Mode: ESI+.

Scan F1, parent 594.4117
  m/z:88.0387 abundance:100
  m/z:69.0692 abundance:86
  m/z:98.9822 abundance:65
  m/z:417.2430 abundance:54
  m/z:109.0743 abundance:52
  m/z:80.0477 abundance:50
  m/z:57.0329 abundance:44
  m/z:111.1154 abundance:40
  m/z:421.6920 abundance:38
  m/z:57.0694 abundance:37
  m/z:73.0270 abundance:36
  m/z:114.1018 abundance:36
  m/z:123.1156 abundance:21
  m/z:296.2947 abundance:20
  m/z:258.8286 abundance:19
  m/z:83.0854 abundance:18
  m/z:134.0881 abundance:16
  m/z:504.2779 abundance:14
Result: Best ion formula, uncertain: C30H61NO8P+. This scan alone may not settle the call. RT = 899 s

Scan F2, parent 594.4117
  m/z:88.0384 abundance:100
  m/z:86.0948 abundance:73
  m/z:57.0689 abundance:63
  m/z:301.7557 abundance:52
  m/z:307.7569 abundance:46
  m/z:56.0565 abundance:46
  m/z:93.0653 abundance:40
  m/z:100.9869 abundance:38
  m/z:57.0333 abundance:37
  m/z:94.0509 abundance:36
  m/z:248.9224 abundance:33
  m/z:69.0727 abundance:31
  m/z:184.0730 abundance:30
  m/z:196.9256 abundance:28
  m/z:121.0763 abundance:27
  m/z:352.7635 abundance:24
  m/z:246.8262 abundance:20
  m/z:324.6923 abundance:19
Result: Best ion formula, uncertain: C30H61NO8P+. This scan alone may not settle the call. Some main peaks are unassigned, so the spectrum may be mixed. RT = 899 s

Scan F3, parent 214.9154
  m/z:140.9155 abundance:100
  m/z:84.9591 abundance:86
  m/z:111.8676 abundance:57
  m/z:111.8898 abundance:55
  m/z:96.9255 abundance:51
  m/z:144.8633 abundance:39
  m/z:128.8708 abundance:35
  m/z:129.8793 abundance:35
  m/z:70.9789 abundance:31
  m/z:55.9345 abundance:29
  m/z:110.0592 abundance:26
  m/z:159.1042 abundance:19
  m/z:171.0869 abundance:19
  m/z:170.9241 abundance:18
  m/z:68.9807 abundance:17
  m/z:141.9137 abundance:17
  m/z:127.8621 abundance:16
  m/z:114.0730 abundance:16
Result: Likely inorganic or metal-containing ion. RT = 899 s

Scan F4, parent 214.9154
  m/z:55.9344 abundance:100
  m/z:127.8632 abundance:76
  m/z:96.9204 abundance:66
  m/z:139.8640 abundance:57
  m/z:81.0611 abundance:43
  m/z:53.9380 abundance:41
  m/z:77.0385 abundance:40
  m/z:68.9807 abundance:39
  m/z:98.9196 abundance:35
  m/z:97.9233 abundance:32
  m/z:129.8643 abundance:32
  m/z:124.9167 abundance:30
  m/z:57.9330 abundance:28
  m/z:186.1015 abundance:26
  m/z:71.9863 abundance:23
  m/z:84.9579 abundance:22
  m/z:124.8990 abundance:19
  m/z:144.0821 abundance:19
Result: Likely inorganic or metal-containing ion. RT = 899 s

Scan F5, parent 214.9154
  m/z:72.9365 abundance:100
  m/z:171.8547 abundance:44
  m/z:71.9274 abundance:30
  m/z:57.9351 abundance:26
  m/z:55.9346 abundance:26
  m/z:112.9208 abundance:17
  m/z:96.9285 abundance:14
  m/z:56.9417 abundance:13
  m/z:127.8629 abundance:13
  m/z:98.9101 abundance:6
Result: Likely inorganic or metal-containing ion. RT = 899 s

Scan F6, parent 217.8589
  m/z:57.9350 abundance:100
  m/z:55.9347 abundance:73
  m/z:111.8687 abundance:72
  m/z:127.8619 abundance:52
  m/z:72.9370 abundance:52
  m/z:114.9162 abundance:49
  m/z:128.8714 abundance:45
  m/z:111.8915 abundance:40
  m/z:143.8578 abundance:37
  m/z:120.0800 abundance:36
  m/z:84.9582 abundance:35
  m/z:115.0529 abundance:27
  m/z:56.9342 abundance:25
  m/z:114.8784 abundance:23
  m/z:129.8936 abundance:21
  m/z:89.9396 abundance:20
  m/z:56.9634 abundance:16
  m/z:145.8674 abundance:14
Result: Likely inorganic or metal-containing ion. RT = 900 s

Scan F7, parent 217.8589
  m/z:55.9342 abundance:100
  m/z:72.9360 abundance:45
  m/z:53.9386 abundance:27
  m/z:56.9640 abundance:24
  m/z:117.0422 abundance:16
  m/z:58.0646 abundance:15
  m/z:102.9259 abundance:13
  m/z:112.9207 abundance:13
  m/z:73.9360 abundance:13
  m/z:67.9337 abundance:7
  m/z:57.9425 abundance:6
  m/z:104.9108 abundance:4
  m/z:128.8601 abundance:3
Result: Likely inorganic or metal-containing ion. RT = 900 s

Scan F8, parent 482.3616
  m/z:104.1065 abundance:100 ann:C5H14NO+
  m/z:482.3598 abundance:37 ann:C24H53NO6P+ precursor
  m/z:361.8529 abundance:18
  m/z:89.0589 abundance:13
  m/z:155.0627 abundance:12
  m/z:421.6785 abundance:11
  m/z:410.6897 abundance:10
  m/z:184.0686 abundance:9
  m/z:441.7934 abundance:8
  m/z:439.6917 abundance:8
  m/z:401.1327 abundance:8
  m/z:453.8187 abundance:8
  m/z:393.6873 abundance:7
  m/z:87.0421 abundance:6
  m/z:438.2031 abundance:6
  m/z:420.7576 abundance:6
  m/z:468.0950 abundance:5
  m/z:467.7542 abundance:5
Result: Likely the lipid LPC O-16:0 (C24H52NO6P, [M+H]+). This scan alone may not settle the call. RT = 900 s

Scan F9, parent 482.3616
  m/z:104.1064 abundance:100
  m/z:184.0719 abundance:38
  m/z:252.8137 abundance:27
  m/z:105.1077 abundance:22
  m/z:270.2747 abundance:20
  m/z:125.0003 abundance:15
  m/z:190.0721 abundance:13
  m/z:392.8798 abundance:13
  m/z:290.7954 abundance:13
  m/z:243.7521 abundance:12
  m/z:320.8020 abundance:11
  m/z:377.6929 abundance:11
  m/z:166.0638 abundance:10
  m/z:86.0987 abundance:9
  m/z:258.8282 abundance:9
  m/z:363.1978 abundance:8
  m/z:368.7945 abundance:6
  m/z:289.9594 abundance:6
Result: The ion is C24H53NO6P+. This scan alone may not settle the call. RT = 900 s

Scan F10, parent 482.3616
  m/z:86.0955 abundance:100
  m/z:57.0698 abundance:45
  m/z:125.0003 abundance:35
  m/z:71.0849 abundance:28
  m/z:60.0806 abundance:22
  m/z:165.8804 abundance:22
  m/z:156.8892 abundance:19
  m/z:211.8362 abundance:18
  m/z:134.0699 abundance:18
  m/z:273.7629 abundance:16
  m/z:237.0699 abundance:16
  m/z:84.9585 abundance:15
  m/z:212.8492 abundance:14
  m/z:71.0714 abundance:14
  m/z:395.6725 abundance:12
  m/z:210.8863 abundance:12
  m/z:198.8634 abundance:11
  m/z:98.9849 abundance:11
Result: Best ion formula, uncertain: C24H53NO6P+. This scan alone may not settle the call. RT = 900 s

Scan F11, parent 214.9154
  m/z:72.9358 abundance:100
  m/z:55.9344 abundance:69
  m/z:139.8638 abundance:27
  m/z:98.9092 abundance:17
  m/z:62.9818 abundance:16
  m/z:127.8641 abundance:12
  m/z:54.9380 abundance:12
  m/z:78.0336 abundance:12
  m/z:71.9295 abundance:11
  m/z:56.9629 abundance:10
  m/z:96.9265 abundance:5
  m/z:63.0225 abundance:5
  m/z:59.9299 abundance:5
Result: Likely inorganic or metal-containing ion. RT = 901 s

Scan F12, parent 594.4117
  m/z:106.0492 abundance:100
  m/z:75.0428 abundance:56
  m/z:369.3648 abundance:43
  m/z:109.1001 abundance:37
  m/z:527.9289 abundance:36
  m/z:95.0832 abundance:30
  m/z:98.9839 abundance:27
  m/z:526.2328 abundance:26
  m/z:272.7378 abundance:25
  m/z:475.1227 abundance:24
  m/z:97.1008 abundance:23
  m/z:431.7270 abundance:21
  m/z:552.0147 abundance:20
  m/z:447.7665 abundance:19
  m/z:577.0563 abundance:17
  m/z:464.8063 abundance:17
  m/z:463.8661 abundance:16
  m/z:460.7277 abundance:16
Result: Best ion formula, uncertain: C30H61NO8P+. Some main peaks are unassigned, so the spectrum may be mixed. RT = 901 s

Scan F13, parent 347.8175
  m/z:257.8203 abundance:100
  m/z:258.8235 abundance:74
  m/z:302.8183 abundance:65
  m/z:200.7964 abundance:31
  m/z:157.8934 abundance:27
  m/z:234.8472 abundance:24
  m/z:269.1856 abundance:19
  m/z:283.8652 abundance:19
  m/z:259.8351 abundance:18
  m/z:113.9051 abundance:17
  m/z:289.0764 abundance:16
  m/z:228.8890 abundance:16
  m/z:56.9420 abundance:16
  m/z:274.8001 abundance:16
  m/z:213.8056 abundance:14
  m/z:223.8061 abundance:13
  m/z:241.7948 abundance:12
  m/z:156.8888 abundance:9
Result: Likely inorganic or metal-containing ion. RT = 901 s

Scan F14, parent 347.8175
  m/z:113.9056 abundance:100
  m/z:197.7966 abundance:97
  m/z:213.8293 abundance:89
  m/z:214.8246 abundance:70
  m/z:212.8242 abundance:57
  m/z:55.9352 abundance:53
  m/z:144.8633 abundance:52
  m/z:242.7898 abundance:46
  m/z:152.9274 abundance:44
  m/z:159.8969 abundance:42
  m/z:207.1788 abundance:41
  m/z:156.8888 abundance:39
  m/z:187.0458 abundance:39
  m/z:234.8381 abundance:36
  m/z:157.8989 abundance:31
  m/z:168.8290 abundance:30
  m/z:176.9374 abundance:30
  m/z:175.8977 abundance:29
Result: Likely inorganic or metal-containing ion. RT = 901 s

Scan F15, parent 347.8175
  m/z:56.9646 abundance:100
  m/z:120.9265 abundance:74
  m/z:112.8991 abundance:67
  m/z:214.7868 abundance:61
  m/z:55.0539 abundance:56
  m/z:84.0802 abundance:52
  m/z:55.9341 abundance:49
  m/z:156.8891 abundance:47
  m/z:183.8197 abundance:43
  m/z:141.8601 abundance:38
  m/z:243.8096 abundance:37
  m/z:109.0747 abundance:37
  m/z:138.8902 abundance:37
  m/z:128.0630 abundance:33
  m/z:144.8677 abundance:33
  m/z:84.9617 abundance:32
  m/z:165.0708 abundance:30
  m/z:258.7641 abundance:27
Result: Likely inorganic or metal-containing ion. RT = 901 s

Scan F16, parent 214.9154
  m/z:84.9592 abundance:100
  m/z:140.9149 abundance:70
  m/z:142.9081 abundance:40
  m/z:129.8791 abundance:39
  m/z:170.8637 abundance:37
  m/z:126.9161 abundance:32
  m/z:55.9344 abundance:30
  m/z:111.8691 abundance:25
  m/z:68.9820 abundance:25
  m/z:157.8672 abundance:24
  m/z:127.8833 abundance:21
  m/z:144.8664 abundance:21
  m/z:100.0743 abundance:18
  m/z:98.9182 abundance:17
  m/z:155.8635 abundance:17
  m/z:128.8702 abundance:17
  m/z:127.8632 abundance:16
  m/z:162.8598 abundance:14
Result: Likely inorganic or metal-containing ion. RT = 901 s

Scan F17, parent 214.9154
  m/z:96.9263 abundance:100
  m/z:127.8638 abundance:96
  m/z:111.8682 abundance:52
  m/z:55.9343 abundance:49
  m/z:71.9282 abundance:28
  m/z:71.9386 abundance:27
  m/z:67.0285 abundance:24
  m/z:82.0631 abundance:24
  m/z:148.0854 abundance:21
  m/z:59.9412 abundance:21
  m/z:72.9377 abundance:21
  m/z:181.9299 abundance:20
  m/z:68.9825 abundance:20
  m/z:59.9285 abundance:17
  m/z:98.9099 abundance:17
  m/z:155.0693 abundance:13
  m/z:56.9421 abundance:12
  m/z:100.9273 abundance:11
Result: Likely inorganic or metal-containing ion. RT = 902 s

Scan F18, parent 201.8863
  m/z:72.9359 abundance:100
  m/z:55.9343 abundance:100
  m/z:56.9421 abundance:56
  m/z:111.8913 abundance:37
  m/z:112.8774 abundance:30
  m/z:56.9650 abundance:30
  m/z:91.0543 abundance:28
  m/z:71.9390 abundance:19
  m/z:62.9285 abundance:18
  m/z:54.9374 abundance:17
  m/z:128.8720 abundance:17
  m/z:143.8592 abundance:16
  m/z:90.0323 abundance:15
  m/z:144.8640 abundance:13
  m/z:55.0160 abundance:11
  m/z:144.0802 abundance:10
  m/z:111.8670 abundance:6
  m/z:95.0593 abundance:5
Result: Likely inorganic or metal-containing ion. RT = 902 s

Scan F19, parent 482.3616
  m/z:104.1058 abundance:100 ann:C5H14NO+
  m/z:89.0590 abundance:31
  m/z:75.0421 abundance:25
  m/z:86.0962 abundance:24 ann:C5H12N+
  m/z:482.3630 abundance:24 ann:C24H53NO6P+ precursor
  m/z:240.0993 abundance:23
  m/z:436.8105 abundance:22
  m/z:405.2732 abundance:18 ann:C21H42O5P+ loss of C3H11NO
  m/z:229.2134 abundance:17
  m/z:183.1766 abundance:15
  m/z:60.0794 abundance:14
  m/z:296.8741 abundance:11
  m/z:105.1102 abundance:10
  m/z:329.7648 abundance:10
  m/z:467.2010 abundance:8
  m/z:397.2516 abundance:7
  m/z:250.8900 abundance:7
  m/z:408.2429 abundance:7
Result: Likely the lipid LPC O-16:0 (C24H52NO6P, [M+H]+). This scan alone may not settle the call. RT = 902 s

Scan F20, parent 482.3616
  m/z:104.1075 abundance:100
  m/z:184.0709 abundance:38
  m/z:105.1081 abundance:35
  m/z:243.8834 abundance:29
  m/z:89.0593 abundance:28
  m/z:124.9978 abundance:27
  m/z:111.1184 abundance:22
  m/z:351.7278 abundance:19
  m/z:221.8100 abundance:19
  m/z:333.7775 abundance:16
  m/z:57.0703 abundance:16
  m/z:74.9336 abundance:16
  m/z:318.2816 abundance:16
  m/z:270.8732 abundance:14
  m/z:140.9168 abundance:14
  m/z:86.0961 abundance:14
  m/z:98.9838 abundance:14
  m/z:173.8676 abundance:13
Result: The ion is C24H53NO6P+. This scan alone may not settle the call. Some main peaks are unassigned, so the spectrum may be mixed. RT = 902 s

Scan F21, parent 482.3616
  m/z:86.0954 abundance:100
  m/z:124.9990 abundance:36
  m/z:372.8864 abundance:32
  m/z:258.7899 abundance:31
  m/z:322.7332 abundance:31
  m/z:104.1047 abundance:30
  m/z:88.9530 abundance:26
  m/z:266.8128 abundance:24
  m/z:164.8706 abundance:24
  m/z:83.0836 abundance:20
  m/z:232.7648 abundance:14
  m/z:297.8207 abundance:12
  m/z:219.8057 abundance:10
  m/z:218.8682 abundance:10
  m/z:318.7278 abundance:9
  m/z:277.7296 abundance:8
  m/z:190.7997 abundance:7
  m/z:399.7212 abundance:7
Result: Best ion formula, uncertain: C24H53NO6P+. This scan alone may not settle the call. Some main peaks are unassigned, so the spectrum may be mixed. RT = 902 s

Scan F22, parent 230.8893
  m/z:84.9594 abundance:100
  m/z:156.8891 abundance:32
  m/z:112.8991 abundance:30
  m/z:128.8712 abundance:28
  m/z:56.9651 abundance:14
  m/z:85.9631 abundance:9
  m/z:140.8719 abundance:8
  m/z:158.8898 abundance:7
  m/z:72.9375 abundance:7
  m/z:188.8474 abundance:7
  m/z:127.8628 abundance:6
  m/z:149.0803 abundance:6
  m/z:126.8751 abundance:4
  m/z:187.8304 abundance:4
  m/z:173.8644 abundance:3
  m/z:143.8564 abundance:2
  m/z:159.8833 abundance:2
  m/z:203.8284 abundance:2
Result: Likely inorganic or metal-containing ion. RT = 903 s

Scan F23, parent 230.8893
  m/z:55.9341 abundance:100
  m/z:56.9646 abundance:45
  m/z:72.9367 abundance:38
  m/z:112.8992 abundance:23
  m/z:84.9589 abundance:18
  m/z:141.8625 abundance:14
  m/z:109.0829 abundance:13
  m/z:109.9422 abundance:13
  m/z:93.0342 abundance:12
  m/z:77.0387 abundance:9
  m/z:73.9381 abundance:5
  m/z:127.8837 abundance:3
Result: Likely inorganic or metal-containing ion. RT = 903 s

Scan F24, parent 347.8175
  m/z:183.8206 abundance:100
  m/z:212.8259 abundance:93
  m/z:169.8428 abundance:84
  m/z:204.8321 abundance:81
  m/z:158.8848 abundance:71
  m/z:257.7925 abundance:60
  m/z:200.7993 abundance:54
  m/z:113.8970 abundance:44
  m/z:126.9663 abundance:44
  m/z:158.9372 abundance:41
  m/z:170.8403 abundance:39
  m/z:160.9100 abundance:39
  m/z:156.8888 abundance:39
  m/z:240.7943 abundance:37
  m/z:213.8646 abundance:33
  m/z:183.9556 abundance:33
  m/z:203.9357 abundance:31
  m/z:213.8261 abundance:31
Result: Likely inorganic or metal-containing ion. RT = 903 s

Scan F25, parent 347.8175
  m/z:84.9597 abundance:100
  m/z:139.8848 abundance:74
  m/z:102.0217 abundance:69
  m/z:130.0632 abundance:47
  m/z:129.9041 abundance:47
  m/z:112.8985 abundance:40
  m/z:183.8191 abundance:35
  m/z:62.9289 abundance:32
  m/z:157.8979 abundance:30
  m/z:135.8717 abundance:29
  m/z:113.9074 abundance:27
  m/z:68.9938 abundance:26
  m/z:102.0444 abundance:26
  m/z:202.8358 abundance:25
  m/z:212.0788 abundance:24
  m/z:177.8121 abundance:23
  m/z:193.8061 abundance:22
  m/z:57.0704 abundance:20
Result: Likely inorganic or metal-containing ion. RT = 903 s

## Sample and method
Organism: Tunicata
MS platform: 6545 Q-TOF LC/MS
Preparation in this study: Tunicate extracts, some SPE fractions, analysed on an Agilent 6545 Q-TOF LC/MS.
Method: Agilent 6545 Q-TOF LC/MS
Material: tunicate
Title: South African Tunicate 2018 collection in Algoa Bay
